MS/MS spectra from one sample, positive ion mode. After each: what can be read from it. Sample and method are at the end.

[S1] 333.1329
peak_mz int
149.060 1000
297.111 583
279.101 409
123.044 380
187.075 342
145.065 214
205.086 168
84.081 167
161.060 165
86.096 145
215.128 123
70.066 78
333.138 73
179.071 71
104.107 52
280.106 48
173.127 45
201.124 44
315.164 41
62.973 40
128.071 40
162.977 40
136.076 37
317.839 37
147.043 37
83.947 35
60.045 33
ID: Losses from the precursor: 2 H2O to 297.111, 3 H2O to 279.101, C6H10O4 to 187.075. Fragments with one fitting formula: 123.044 C7H7O2+, 104.107 C5H14NO+, 86.096 C5H12N+, 84.081 C5H10N+, 70.066 C4H8N+. No confident formula. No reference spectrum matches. RT 2.7 min.

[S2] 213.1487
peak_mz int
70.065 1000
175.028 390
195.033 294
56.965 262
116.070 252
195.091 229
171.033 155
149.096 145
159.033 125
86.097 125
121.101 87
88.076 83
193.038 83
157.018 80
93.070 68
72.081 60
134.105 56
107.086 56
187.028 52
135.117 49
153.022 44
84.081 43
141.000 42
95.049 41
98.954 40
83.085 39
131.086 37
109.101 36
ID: Fragments with one fitting formula: 121.101 C9H13+, 107.086 C8H11+, 93.070 C7H9+. No confident formula. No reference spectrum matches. RT 2.7 min.

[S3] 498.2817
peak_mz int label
498.282 1000 precursor
110.071 490 C5H8N3+
156.077 263 C6H10N3O2+
452.276 261 C23H38N3O6+
70.065 206 C4H8N+
84.081 77 C5H10N+
116.071 76 C5H10NO2+
72.081 71 C4H10N+
213.159 67 C11H21N2O2+
86.097 66 C5H12N+
229.847 62
130.086 60 C6H12NO2+
303.931 52
ID: Best ion formula, uncertain: C24H40N3O8+. This scan alone may not settle the call. Confidence 0.63. RT 2.7 min.

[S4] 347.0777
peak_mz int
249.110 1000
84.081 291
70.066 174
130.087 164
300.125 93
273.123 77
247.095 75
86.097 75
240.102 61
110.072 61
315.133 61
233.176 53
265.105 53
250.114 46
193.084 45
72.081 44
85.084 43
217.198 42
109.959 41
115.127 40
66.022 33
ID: Fragments with one fitting formula: 130.087 C6H12NO2+, 86.097 C5H12N+, 84.081 C5H10N+, 70.066 C4H8N+. No confident formula. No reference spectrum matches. RT 2.7 min.

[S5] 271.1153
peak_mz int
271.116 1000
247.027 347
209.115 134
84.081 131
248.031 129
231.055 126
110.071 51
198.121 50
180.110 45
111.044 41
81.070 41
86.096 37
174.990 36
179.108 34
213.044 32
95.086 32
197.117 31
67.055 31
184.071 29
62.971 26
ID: Fragments with one fitting formula: 110.071 C5H8N3+, 95.086 C7H11+, 86.096 C5H12N+, 84.081 C5H10N+, 81.070 C6H9+, 67.055 C5H7+. No confident formula. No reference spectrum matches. RT 2.7 min.

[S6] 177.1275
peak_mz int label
177.127 1000 precursor
145.028 307
133.101 298 C10H13+
131.086 249 C10H11+
159.117 207 C12H15+
107.086 205 C8H11+
93.070 200 C7H9+
135.117 192 C10H15+
91.054 148 C7H7+
117.070 143 C9H9+
117.033 104
149.133 103 C11H17+
149.060 102
79.054 101 C6H7+
149.096 99 C10H13O+
119.049 98 C8H7O+
81.070 98 C6H9+
105.070 93 C8H9+
121.101 82 C9H13+
159.080 54
121.065 47 C8H9O+
119.085 43 C9H11+
135.080 41 C9H11O+
95.049 36 C6H7O+
67.055 36 C5H7+
135.044 34
107.049 32 C7H7O+
70.065 25
94.021 24
160.039 24
58.066 23
121.963 23
52.010 21
54.920 20
ID: Ion formula C12H17O+; adduct and structure open. Confidence 1.00. RT 2.7 min.

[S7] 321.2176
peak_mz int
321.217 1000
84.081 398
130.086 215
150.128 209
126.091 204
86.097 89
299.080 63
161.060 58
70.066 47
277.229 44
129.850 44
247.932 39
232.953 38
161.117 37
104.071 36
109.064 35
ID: Losses from the precursor: CO2 to 277.229. Ranked ion formulas (unconfirmed): C18H29N2O3+ 0.59. Top candidate: [M+H]+ of C18H28N2O3. Assuming C18H29N2O3+: assigned ions: 161.117 C8H17O3+, 161.060 C10H9O2+, 150.128 C10H16N+, 130.086 C6H12NO2+, 126.091 C7H12NO+, 109.064 C7H9O+, 104.071 C4H10NO2+, 86.097 C5H12N+, 84.081 C5H10N+, 70.066 C4H8N+. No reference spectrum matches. RT 2.7 min.

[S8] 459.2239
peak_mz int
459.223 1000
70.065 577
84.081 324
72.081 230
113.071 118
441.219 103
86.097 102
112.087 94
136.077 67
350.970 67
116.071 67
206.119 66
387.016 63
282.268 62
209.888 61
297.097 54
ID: Fragments with one fitting formula: 116.071 C5H10NO2+, 113.071 C5H9N2O+, 112.087 C5H10N3+, 86.097 C5H12N+, 84.081 C5H10N+, 72.081 C4H10N+, 70.065 C4H8N+. Ranked ion formulas (unconfirmed): C23H31N4O6+ 0.22. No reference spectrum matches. RT 2.7 min.

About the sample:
Source: Mus musculus
Instrument: Q Exactive
Run details: sleep: ad libitum; latitude and longitude as deposited: 42.06 N, 87.67 W; material: stool; extract: methanol-water (1:1); time: post stress; method: C18 reverse phase, positive mode, Q Exactive; treatment: BBS (control); strain: C57BL/6N
Title: ONR Primary - Stool
